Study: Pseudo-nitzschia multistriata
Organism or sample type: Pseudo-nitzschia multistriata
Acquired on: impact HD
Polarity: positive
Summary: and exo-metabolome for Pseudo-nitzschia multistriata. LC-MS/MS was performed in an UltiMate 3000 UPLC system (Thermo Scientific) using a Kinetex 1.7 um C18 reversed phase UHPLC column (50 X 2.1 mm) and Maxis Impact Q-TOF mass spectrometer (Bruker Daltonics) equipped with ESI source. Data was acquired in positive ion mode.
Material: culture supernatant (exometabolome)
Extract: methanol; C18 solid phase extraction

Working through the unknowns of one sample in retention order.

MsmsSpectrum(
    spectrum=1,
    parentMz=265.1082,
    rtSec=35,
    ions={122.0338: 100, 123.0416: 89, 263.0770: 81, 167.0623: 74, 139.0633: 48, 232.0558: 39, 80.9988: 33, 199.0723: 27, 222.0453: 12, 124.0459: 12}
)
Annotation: Unknown.

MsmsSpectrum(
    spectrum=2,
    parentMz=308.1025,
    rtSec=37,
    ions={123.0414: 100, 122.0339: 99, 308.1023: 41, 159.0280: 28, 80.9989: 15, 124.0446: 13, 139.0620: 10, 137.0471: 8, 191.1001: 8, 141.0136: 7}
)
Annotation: No annotation.

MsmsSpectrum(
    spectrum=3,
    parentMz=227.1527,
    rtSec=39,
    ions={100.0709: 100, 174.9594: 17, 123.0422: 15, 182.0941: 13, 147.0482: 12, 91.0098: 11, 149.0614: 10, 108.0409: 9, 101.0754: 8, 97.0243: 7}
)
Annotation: Mass differences fit C2H7N to 182.0941.

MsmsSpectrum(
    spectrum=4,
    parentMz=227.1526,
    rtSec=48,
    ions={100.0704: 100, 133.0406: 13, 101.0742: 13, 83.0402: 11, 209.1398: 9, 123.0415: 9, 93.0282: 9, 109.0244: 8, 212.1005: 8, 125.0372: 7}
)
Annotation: Unknown.

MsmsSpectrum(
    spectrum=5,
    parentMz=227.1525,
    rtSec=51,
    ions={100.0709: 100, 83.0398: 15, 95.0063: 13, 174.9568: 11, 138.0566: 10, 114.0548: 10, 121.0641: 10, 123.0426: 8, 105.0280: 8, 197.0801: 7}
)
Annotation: No annotation.

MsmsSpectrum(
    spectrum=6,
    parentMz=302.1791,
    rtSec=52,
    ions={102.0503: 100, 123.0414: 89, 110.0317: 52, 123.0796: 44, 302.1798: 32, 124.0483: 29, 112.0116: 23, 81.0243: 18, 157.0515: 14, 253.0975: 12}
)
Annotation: Not annotated.

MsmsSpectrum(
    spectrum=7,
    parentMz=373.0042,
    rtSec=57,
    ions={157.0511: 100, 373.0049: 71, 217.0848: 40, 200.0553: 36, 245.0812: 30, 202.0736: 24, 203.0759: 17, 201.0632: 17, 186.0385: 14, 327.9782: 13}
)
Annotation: Small ions: 157.0511 C8H5N4+.

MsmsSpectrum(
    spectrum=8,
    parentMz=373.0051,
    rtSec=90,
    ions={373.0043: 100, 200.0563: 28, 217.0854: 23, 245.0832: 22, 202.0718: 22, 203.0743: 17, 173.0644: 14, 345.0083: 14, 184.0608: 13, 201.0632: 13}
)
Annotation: Mass differences fit CO to 345.0083.

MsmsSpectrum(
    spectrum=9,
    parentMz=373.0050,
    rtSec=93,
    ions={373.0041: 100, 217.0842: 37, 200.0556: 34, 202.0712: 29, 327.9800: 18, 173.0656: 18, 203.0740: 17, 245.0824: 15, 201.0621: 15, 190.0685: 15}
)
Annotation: Unassigned.

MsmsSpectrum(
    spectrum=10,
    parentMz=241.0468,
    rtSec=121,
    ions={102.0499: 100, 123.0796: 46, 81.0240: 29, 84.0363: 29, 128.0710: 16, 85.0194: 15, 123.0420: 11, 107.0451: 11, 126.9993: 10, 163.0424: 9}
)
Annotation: No confident match or formula.

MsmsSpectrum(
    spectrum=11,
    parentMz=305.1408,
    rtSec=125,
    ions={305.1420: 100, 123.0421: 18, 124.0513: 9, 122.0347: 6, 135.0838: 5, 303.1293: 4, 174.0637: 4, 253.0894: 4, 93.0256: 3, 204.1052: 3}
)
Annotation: Small ions: 122.0347 C5H4N3O+.

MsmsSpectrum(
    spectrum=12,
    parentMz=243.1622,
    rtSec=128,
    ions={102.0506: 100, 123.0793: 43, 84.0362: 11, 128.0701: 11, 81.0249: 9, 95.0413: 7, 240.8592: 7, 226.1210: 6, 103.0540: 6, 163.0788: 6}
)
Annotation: Unassigned.

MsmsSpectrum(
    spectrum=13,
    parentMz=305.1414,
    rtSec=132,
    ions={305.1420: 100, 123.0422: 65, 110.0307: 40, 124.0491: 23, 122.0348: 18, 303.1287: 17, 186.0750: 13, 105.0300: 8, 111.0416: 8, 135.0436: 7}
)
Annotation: Small ions: 122.0348 C5H4N3O+.

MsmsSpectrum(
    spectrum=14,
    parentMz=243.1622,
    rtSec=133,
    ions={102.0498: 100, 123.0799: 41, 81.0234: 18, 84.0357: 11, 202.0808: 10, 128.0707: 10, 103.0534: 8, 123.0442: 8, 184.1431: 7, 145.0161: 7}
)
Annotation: Unassigned.

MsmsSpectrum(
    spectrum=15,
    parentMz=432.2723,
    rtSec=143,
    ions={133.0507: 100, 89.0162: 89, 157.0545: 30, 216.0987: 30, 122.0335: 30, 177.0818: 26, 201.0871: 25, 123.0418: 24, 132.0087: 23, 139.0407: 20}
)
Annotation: Small ions: 133.0507 C6H5N4+.

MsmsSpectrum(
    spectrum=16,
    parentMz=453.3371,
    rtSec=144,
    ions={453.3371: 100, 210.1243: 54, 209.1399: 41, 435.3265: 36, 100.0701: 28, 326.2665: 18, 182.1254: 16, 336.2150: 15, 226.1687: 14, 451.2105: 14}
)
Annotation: Best ion formula, uncertain: C30H45O3+. A better scan would help confirm this.

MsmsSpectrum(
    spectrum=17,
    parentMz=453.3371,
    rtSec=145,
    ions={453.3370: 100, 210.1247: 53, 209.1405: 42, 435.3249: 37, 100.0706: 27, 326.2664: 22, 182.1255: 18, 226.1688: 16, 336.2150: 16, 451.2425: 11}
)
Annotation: Best ion formula, uncertain: C30H45O3+. A better scan would help confirm this.

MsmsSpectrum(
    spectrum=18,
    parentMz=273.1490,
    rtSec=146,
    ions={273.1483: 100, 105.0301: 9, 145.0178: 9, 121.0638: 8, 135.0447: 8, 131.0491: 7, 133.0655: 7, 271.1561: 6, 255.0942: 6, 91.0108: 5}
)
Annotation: Best ion formula, uncertain: C17H21O3+.

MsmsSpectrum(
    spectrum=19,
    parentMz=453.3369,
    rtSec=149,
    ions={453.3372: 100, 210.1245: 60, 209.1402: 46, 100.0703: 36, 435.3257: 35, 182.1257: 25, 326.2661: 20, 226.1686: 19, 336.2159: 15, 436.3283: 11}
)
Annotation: Best ion formula, uncertain: C30H45O3+. A better scan would help confirm this.

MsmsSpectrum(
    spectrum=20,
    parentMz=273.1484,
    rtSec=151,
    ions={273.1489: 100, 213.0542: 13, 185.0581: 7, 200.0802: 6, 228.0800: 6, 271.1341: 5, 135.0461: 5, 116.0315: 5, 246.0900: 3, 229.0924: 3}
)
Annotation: Not annotated.

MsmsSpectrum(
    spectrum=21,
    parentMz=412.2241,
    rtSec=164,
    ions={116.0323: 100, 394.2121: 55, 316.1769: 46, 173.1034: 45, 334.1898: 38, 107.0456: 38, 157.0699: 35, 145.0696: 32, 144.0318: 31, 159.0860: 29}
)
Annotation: Mass differences fit H2O to 394.2121. Small ions: 173.1034 C6H13N4O2+.

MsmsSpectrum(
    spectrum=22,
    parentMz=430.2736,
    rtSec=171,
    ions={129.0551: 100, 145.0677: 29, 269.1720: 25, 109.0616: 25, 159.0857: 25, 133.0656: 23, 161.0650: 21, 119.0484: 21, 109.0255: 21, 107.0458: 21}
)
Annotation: Small ions: 129.0551 C6H9O3+.

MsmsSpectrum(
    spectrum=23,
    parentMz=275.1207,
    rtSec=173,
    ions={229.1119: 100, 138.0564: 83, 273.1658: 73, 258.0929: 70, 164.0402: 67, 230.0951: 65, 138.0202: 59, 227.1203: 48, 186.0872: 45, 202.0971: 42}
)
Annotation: Likely metal adduct ion.

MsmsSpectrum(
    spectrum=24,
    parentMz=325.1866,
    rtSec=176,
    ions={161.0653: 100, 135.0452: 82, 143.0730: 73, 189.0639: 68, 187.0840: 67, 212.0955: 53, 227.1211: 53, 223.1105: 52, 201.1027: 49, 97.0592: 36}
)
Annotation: Unassigned.

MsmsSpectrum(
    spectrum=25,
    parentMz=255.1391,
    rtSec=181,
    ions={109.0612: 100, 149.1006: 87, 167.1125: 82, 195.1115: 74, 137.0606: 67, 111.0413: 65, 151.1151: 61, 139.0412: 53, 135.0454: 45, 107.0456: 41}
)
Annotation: Unassigned.

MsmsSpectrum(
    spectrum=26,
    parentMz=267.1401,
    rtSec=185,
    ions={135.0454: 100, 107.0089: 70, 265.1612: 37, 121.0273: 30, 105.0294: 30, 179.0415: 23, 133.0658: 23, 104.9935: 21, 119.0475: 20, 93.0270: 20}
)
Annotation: Unassigned.

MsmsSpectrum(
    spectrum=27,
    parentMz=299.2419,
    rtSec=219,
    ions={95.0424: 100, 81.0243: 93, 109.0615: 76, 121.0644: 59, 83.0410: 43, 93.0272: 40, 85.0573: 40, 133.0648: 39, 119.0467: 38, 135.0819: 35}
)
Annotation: Not annotated.

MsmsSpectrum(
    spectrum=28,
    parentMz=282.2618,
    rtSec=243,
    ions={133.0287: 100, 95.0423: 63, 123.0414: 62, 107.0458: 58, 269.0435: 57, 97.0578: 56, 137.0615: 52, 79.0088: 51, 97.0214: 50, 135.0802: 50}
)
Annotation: Not annotated.

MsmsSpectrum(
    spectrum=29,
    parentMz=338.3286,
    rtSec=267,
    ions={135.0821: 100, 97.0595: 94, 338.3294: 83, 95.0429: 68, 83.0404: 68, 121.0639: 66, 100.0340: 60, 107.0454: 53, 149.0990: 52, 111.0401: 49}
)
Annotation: No annotation.

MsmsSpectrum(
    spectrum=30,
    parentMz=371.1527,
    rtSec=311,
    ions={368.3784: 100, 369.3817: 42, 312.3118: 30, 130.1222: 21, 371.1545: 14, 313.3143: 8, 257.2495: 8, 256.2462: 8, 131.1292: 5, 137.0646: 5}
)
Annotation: Small ions: 131.1292 C5H15N4+, 130.1222 C7H16NO+.
